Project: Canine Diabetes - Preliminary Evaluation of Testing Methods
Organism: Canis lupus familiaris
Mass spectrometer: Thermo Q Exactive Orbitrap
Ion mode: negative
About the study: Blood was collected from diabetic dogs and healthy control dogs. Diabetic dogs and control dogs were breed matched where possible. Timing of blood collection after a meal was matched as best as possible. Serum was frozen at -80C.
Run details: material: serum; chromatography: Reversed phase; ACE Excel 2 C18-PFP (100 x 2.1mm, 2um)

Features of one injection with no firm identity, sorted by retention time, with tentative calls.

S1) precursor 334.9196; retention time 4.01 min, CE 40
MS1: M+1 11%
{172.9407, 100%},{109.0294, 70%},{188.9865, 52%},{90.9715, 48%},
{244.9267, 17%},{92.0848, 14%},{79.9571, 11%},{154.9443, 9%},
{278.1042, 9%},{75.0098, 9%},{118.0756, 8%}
Likely inorganic or metal-containing ion. Confidence 0.80.

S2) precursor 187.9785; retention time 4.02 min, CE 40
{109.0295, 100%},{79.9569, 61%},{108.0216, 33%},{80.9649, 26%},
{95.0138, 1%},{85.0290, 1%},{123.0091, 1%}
Precursor loses SO3 to 108.0216.

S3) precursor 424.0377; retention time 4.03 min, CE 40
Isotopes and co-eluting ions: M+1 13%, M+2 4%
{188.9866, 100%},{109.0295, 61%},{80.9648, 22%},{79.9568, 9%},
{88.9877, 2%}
Likely inorganic or metal-containing ion. Confidence 0.80.

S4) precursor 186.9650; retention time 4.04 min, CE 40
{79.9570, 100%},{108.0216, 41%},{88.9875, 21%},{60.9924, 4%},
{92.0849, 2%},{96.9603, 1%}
Likely inorganic or metal-containing ion. Confidence 0.80.

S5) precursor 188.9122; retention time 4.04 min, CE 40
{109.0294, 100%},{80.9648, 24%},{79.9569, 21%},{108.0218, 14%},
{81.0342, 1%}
Likely inorganic or metal-containing ion. This scan alone may not settle the call. Confidence 0.59. The spectrum may be mixed.

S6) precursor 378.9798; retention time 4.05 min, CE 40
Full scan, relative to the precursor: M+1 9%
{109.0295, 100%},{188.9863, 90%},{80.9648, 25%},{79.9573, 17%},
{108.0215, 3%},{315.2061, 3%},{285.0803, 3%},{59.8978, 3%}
Possibly a dimer of the ion at 188.9863. Tentative formulas, best first: C12H11O10S2- (85% of fragment height). The first would be C12H12O10S2 as [M-H]-. Under C12H11O10S2-: main product ions: 188.9863 C6H5O5S-, 109.0295 C6H5O2-, 80.9648 HO3S-.

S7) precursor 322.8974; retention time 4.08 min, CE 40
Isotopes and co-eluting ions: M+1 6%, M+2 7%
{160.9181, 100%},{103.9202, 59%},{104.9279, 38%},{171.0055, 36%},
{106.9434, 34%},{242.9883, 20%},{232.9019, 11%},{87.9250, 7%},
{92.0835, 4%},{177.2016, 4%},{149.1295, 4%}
Likely inorganic or metal-containing ion. Confidence 0.80.

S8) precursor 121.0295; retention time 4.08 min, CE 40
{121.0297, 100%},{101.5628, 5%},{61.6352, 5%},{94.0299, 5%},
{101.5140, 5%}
Tentative composition C7H5O2-. This scan alone may not settle the call.

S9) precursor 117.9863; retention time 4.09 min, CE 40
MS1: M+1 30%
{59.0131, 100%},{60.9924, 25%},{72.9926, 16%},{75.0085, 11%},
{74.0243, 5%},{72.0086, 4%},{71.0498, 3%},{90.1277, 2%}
The ion is C3HO5-. What was isolated is the M+1 isotope of that ion.

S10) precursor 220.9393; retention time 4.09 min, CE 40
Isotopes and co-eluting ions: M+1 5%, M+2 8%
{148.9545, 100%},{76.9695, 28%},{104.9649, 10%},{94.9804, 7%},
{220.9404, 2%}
Likely inorganic or metal-containing ion. Confidence 0.80.

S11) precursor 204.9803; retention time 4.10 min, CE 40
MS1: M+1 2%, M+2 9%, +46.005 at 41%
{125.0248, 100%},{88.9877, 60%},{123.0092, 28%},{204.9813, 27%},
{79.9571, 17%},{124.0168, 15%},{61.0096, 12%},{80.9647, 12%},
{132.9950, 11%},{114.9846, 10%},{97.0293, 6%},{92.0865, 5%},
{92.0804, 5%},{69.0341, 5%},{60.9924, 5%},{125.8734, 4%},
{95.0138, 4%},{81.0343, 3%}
Unknown.

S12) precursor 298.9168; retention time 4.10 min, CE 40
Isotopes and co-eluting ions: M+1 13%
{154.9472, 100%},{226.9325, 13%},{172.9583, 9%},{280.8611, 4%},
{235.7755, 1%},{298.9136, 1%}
Likely inorganic or metal-containing ion. Confidence 0.80.

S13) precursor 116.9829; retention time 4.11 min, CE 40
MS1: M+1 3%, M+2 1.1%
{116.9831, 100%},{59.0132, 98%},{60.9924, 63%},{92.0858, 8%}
The ion is C3HO5-.

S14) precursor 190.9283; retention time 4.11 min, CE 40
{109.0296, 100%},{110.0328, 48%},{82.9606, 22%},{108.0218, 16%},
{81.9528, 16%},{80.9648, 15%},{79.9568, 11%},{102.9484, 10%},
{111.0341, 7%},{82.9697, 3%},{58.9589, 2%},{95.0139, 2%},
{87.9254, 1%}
Likely inorganic or metal-containing ion. This scan alone may not settle the call. Confidence 0.78. The spectrum may be mixed.

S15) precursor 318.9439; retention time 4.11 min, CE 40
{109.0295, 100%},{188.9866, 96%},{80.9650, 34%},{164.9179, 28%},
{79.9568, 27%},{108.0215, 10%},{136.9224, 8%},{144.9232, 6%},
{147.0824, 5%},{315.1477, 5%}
Likely inorganic or metal-containing ion. Confidence 0.80.
